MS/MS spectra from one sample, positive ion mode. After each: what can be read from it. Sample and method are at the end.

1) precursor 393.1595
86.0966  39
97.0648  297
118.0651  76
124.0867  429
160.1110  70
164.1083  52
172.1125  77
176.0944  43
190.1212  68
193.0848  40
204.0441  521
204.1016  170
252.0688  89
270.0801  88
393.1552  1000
Fragments with one fitting formula: 172.1125 C12H14N+, 124.0867 C6H10N3+, 118.0651 C8H8N+, 97.0648 C6H9O+, 86.0966 C5H12N+. RT = 202 s

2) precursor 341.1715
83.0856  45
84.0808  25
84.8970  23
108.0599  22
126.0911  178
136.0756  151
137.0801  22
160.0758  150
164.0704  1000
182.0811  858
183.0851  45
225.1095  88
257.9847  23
Fragments with one fitting formula: 136.0756 C8H10NO+, 126.0911 C7H12NO+. Commonly read as 136.0756 (tyrosine immonium), though other structures fit. RT = 176 s

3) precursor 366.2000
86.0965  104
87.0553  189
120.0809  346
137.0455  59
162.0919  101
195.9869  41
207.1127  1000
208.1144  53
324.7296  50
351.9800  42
C18H28N3O5+; most likely C18H27N3O5 as [M+H]+. No structure assigned. Class: Polypeptides. (p = 0.98). RT = 170 s.
Peak assignments: m/z 86.0965 C5H12N+ | m/z 87.0553 C3H7N2O+ | m/z 120.0809 C8H10N+ | m/z 162.0919 C10H12NO+ | m/z 207.1127 C11H15N2O2+
Ranked candidates for C18H27N3O5 [M+H]+: 0.20 Ser-Phe-Leu, CC(C)CC(NC(=O)C(Cc1ccccc1)NC(=O)C(N)CO)C(=O)O | 0.14 Ser-Phe-Ile, CCC(C)C(NC(=O)C(Cc1ccccc1)NC(=O)C(N)CO)C(=O)O | 0.66 not listed

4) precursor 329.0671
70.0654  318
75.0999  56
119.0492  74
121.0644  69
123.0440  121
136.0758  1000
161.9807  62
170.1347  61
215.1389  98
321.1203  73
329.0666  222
[M+Na]+ of C13H14N4O3S; best candidate, uncertain: Cc1cc(C)nc(NS(=O)(=O)c2ccc(NC=O)cc2)n1. Another ion of the same compound would help confirm this. (p = 0.67). RT = 144 s.
Peak assignments: m/z 70.0654 C4H8N+ | m/z 119.0492 C8H7O+ | m/z 121.0644 C8H9O+ | m/z 123.0440 C7H7O2+ | m/z 136.0758 C8H10NO+ | m/z 329.0666 C13H14N4NaO3S+ precursor

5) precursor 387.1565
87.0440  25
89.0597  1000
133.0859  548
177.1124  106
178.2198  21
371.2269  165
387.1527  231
Formula candidates: C18H28O7P+ (77% of fragment height). Fragments with one fitting formula: 133.0859 C6H13O3+, 89.0597 C4H9O2+. Commonly read as 133.0859 (polyethylene glycol unit), 89.0597 (polyethylene glycol unit), though other structures fit. RT = 147 s

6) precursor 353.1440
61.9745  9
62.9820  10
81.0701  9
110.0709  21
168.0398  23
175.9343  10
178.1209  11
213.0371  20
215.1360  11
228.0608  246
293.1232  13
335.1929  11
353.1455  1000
Fragments with one fitting formula: 168.0398 C6H6N3O3+, 110.0709 C5H8N3+. RT = 187 s

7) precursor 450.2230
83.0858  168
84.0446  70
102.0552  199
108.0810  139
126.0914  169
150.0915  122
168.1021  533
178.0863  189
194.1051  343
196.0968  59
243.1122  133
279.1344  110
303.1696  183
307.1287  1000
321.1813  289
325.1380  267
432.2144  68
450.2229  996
Formula candidates: C22H32N3O7+ (98% of fragment height). Top candidate: [M+H]+ of C22H31N3O7. If C22H32N3O7+: assigned ions: 432.2144 C22H30N3O6+, 325.1380 C15H21N2O6+, 321.1813 C17H25N2O4+, 307.1287 C15H19N2O5+, 303.1696 C17H23N2O3+, 279.1344 C14H19N2O4+, 243.1122 C14H15N2O2+, 196.0968 C10H14NO3+, 178.0863 C10H12NO2+, 168.1021 C9H14NO2+, 150.0915 C9H12NO+, 126.0914 C7H12NO+, 108.0810 C7H10N+, 102.0552 C4H8NO2+, 84.0446 C4H6NO+, 83.0858 C6H11+. Mass differences fit C5H7NO3 to 321.1813. RT = 186 s

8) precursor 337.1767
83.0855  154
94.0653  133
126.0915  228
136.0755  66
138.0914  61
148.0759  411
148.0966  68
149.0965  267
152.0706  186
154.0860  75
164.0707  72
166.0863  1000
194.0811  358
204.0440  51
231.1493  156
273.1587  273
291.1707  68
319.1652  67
C17H25N2O5+; most likely C17H24N2O5 as [M+H]+. No structure assigned. (p = 0.81). RT = 192 s.
Peak assignments: m/z 83.0855 C6H11+ | m/z 94.0653 C6H8N+ | m/z 126.0915 C7H12NO+ | m/z 136.0755 C8H10NO+ | m/z 138.0914 C8H12NO+ | m/z 148.0759 C9H10NO+ | m/z 148.0966 C6H14NO3+ | m/z 149.0965 C10H13O+ | m/z 152.0706 C8H10NO2+ | m/z 154.0860 C8H12NO2+ | m/z 164.0707 C9H10NO2+ | m/z 166.0863 C9H12NO2+ | m/z 194.0811 C10H12NO3+ | m/z 231.1493 C14H19N2O+ | m/z 273.1587 C16H21N2O2+ | m/z 291.1707 C16H23N2O3+ | m/z 319.1652 C17H23N2O4+

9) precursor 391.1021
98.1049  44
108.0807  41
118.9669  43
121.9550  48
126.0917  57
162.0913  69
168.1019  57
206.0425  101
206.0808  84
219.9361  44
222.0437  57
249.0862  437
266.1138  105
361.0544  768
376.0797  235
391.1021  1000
Fragments with one fitting formula: 126.0917 C7H12NO+, 108.0807 C7H10N+. RT = 211 s

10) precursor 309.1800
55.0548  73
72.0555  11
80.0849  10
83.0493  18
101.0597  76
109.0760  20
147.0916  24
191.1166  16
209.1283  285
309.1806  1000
Best ion formula, uncertain: C16H25N2O4+. (p = 0.58). RT = 140 s.
Peak assignments: m/z 55.0548 C4H7+ | m/z 83.0493 C5H7O+ | m/z 101.0597 C5H9O2+ | m/z 109.0760 C6H9N2+ | m/z 147.0916 C9H11N2+ | m/z 209.1283 C11H17N2O2+ | m/z 309.1806 C16H25N2O4+ precursor

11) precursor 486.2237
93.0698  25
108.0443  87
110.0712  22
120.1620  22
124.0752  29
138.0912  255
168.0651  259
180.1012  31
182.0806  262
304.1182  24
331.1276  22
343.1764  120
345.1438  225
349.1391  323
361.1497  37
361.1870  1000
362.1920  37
Fragments with one fitting formula: 138.0912 C8H12NO+, 108.0443 C6H6NO+. RT = 214 s

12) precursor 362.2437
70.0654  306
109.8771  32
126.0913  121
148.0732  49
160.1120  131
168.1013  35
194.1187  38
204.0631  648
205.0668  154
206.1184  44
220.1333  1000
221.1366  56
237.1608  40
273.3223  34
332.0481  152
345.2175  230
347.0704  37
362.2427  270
Best ion formula, uncertain: C20H32N3O3+. (p = 0.76). RT = 203 s.
Peak assignments: m/z 70.0654 C4H8N+ | m/z 126.0913 C7H12NO+ | m/z 160.1120 C11H14N+ | m/z 206.1184 C12H16NO2+ | m/z 220.1333 C13H18NO2+ | m/z 345.2175 C20H29N2O3+ | m/z 362.2427 C20H32N3O3+ precursor

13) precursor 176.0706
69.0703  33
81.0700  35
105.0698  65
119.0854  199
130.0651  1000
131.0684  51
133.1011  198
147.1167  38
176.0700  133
[M+H]+ of C10H9NO2; best candidate, uncertain: Indole-3-acetic acid, O=C(O)Cc1c[nH]c2ccccc12. Class: Indoles and derivatives. (p = 0.62). RT = 194 s.
Peak assignments: m/z 105.0698 C8H9+ | m/z 130.0651 C9H8N+ | m/z 176.0700 C10H10NO2+ precursor
Ranked candidates for C10H9NO2 [M+H]+: 0.62 Indole-3-acetic acid, O=C(O)Cc1c[nH]c2ccccc12 | 0.38 not listed

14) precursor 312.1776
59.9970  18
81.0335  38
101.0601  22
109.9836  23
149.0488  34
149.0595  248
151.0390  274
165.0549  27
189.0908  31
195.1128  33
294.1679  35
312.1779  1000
Formula candidates: C14H27NNaO5+ (80% of fragment height). Mass differences fit H2O to 294.1679. Fragments with one fitting formula: 101.0601 C5H9O2+, 81.0335 C5H5O+. RT = 179 s

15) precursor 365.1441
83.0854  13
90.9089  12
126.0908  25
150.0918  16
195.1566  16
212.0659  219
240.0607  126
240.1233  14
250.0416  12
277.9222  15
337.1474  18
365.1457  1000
Fragments with one fitting formula: 150.0918 C9H12NO+, 83.0854 C6H11+. RT = 220 s

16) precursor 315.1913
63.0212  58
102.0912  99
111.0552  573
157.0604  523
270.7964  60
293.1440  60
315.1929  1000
Fragments with one fitting formula: 157.0604 C6H9N2O3+, 111.0552 C5H7N2O+, 102.0912 C5H12NO+. RT = 136 s

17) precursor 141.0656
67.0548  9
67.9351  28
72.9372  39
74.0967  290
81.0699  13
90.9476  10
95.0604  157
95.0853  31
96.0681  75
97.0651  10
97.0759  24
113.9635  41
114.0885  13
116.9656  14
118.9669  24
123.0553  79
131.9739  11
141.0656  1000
C6H9N2O2+; most likely C6H8N2O2 as [M+H]+. No structure assigned. RT = 200 s

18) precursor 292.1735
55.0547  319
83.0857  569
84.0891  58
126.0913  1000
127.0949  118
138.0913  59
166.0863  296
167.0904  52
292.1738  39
Formula candidates: C17H26NOS+ (61% of fragment height). Fragments with one fitting formula: 138.0913 C8H12NO+, 126.0913 C7H12NO+, 83.0857 C6H11+, 55.0547 C4H7+. RT = 185 s

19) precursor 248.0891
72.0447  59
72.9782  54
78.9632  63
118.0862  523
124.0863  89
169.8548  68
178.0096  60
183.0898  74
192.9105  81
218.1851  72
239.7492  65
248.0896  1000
Best ion formula, uncertain: C11H15NNaO4+. (p = 0.62). RT = 156 s.
Peak assignments: m/z 72.0447 C3H6NO+ | m/z 118.0862 C5H12NO2+ | m/z 183.0898 C9H13NO3+• | m/z 248.0896 C11H15NNaO4+ precursor
Ranked candidates for C11H15NO4 [M+Na]+: 0.15 Etilevodopa, CCOC(=O)C(N)Cc1ccc(O)c(O)c1 | 0.85 not listed

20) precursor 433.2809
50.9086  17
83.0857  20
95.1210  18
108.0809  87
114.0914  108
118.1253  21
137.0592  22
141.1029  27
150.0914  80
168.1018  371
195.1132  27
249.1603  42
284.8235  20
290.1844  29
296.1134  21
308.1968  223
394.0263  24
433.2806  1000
Formula candidates: C23H37N4O4+ (73% of fragment height). Fragments with one fitting formula: 150.0914 C9H12NO+, 141.1029 C7H13N2O+, 114.0914 C6H12NO+, 108.0809 C7H10N+, 83.0857 C6H11+. RT = 190 s

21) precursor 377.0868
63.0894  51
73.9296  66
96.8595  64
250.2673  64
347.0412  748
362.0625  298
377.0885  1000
C18H17O9+; most likely C18H16O9 as [M+H]+. No structure assigned. A better scan would help confirm this. (p = 0.88). RT = 190 s.
Peak assignments: m/z 347.0412 C16H11O9+ | m/z 362.0625 C17H14O9+• | m/z 377.0885 C18H17O9+ precursor

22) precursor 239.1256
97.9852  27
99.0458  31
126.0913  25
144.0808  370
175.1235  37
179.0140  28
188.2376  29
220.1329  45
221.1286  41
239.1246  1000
Best ion formula, uncertain: C11H20NaO4+. Another ion of the same compound would help confirm this. RT = 153 s

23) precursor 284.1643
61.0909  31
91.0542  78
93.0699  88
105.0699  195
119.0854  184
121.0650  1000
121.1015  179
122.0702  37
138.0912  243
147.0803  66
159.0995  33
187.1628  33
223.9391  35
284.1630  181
A weak lead: FA 10:4 amide of tyramine, C18H21NO2, [M+H]+. (p = 0.51). RT = 183 s.
Peak assignments: m/z 91.0542 C7H7+ | m/z 93.0699 C7H9+ | m/z 105.0699 C8H9+ | m/z 119.0854 C9H11+ | m/z 121.0650 C8H9O+ | m/z 121.1015 C9H13+ | m/z 138.0912 C8H12NO+ | m/z 147.0803 C10H11O+ | m/z 284.1630 C18H22NO2+ precursor

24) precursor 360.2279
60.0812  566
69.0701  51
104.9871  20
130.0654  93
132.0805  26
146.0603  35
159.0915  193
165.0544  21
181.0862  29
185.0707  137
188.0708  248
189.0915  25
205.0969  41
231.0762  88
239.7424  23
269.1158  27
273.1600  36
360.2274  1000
C20H30N3O3+; most likely C20H30N3O3 as [M]+. No structure assigned. Class: Carboxylic acids and derivatives. (p = 0.73). RT = 180 s.
Peak assignments: m/z 60.0812 C3H10N+ | m/z 69.0701 C5H9+ | m/z 130.0654 C9H8N+ | m/z 132.0805 C9H10N+ | m/z 146.0603 C9H8NO+ | m/z 159.0915 C10H11N2+ | m/z 181.0862 C10H13O3+ | m/z 185.0707 C11H9N2O+ | m/z 188.0708 C11H10NO2+ | m/z 189.0915 C12H13O2+ | m/z 205.0969 C11H13N2O2+ | m/z 231.0762 C12H11N2O3+ | m/z 273.1600 C16H21N2O2+ | m/z 360.2274 C20H30N3O3+ precursor

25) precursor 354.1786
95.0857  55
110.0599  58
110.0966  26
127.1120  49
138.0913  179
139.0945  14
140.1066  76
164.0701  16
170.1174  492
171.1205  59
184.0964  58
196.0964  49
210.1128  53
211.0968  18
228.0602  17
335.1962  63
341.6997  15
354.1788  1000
Fragments with one fitting formula: 170.1174 C9H16NO2+, 138.0913 C8H12NO+, 127.1120 C8H15O+, 110.0966 C7H12N+, 110.0599 C6H8NO+, 95.0857 C7H11+. RT = 199 s

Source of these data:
Sample origin: Homo sapiens
Mass spectrometer: Q Exactive
Run details: extract: ethanol-water (9:1); time: visit 2; material: stool; method: C18 reverse phase, positive mode, Q Exactive; treatment: sleep restriction/sleep loss
Dataset: ONR Primary - Stool
Keywords: metabolomics, GNPS, Humans, Sleep
Accession: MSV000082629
